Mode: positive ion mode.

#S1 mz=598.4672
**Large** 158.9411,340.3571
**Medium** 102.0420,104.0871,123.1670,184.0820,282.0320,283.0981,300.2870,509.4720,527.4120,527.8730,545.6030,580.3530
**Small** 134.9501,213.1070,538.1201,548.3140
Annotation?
Ion formula probably C34H64NO7+. It comes off at 16.9 min.
Annotated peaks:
  340.3571 = C22H46NO+
  184.0820 = C5H14NO6+

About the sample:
Source: Homo sapiens
Acquired on: Orbitrap Eclipse
Sample metadata: material: plasma (NIST SRM 1950 reference material); method: MS/MS in quadrupole linear ion trap
Study: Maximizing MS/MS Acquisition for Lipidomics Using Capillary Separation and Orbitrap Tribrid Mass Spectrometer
